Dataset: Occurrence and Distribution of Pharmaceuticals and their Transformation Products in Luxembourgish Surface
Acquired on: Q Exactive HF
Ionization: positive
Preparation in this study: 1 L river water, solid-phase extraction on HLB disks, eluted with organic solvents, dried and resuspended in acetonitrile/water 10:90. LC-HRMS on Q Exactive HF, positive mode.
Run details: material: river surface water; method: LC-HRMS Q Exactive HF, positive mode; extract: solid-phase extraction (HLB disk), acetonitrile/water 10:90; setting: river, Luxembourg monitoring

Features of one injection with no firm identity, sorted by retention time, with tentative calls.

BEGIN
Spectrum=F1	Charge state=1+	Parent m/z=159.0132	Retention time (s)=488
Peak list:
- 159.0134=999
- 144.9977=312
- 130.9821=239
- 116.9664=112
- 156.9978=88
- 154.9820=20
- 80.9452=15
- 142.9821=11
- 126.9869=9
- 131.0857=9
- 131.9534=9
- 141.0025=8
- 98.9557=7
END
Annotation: Losses from the precursor: C2H4 to 130.9821, C3H6 to 116.9664.

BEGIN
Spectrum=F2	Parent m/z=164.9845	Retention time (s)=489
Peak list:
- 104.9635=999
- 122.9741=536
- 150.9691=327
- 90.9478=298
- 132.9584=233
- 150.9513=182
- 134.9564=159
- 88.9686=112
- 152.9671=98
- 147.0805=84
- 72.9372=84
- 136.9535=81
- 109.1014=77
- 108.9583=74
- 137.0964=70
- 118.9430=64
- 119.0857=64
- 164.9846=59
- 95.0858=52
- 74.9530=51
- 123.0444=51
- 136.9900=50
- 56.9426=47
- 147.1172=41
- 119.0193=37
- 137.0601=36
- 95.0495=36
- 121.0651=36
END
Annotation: Likely inorganic or metal-containing ion.

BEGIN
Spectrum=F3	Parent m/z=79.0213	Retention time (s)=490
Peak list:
- 79.0213=999 <C2H7OS+ (precursor)>
- 63.9979=663
- 61.0109=223 <C2H5S+ (loss of H2O)>
- 62.0187=53
- 62.9901=22
END
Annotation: C2H6OS, seen as [M+H]+; assigned to Dimethyl sulfoxide, C[S+](C)[O-].
Structure candidates for C2H6OS [M+H]+, most likely first: Dimethyl sulfoxide, C[S+](C)[O-] 90%; something else 10%

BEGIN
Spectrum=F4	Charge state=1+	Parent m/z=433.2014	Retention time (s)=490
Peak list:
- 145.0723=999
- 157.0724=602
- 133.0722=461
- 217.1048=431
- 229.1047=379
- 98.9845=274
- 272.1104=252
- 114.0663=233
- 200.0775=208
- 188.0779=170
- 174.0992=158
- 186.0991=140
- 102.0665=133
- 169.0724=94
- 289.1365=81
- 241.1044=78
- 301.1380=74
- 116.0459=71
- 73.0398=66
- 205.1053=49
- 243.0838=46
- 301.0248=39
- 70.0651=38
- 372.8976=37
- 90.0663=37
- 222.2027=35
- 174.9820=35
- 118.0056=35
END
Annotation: Low-mass fragments fit 169.0724 C6H9N4O2+, 114.0663 C4H8N3O+, 102.0665 C3H8N3O+, 73.0398 C2H5N2O+.

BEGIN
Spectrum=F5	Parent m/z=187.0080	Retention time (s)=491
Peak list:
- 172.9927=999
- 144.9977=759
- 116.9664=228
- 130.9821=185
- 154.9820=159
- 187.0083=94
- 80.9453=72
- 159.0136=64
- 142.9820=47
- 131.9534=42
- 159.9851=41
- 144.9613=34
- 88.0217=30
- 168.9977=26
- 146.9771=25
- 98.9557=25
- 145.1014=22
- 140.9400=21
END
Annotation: Losses from the precursor: CH4O to 154.9820, C2H2O to 144.9977.

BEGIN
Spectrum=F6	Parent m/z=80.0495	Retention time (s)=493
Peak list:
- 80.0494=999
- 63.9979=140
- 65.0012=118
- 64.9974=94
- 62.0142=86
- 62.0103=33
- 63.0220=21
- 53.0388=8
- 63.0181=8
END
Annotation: Ion formula probably C5H6N+.

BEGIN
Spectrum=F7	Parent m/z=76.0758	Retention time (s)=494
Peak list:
- 58.0654=999 <C3H8N+ (loss of H2O)>
- 76.0758=330 <C3H10NO+ (precursor)>
- 59.0494=245 <C3H7O+ (loss of NH3)>
- 58.0290=204
- 57.9350=41
- 50.0461=36
- 72.5066=35
- 70.2170=34
- 57.4250=32
- 53.7886=32
- 53.9445=28
END
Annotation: The ion is C3H10NO+. Possibly formed in the source.

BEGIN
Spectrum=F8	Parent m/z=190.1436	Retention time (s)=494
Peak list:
- 76.0758=999 <C3H10NO+>
- 58.0654=542 <C3H8N+>
- 69.0701=264 <C5H9+>
- 172.1334=220 <C9H18NO2+ (loss of H2O)>
- 190.1438=211 <C9H20NO3+ (precursor)>
- 97.0650=79 <C6H9O+ (loss of C3H11NO2)>
- 115.0757=53 <C6H11O2+ (loss of C3H9NO)>
- 154.1228=43 <C9H16NO+ (loss of 2 H2O)>
- 73.0650=42 <C4H9O+>
- 173.1177=26
- 129.9860=25
- 79.0543=20
END
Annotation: [M+H]+ of C9H19NO3; best candidate, uncertain: 6-hydroxy-N-(3-hydroxypropyl)hexanamide, O=C(CCCCCO)NCCCO.
Structure candidates for C9H19NO3 [M+H]+, most likely first: 6-hydroxy-N-(3-hydroxypropyl)hexanamide, O=C(CCCCCO)NCCCO 68%; 6-hydroxy-N-(2-hydroxypropyl)hexanamide, CC(O)CNC(=O)CCCCCO 9%; something else 23%

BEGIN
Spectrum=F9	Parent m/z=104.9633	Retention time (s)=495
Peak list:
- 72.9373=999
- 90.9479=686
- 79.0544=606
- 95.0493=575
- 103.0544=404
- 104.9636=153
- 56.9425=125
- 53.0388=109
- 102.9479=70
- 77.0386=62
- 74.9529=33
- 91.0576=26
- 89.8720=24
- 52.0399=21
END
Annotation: Probably not a sample metabolite as such: iron adduct ion, FeCH5O2+.

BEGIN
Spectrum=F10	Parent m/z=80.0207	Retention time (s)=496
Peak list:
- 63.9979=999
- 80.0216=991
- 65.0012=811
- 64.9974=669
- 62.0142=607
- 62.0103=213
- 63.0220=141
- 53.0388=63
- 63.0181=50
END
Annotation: Losses from the precursor: H2O to 62.0103.

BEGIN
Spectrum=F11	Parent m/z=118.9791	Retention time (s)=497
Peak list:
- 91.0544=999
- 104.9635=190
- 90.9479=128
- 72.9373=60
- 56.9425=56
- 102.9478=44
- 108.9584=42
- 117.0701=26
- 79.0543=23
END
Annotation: Losses from the precursor: C2H4 to 90.9479.

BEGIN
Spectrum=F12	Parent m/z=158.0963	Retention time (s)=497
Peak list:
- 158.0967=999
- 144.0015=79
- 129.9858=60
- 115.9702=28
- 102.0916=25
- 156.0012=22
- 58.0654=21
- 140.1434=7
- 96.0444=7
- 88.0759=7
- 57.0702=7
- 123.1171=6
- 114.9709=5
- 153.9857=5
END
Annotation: Unknown.

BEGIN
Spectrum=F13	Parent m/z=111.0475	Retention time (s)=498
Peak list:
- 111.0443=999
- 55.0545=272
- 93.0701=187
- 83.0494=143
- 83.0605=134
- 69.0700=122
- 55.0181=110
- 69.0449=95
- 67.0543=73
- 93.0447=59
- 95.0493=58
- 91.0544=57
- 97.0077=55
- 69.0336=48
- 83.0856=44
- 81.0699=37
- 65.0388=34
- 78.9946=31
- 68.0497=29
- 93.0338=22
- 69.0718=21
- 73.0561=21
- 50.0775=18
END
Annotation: No annotation.

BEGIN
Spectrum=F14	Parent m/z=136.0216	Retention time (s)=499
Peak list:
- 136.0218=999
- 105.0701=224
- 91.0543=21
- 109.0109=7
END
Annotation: Ion formula probably C7H6NS+. This scan alone may not settle the call.

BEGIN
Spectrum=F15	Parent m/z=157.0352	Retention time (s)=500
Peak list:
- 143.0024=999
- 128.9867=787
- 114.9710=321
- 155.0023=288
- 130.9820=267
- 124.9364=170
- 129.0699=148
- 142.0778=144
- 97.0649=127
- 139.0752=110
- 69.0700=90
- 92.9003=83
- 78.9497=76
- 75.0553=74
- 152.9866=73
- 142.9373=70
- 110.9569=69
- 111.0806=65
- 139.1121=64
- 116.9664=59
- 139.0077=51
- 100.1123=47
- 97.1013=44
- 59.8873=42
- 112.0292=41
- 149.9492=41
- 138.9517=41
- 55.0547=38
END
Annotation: Ion formula probably C4H13O2S2+. This ion alone may not settle the call.
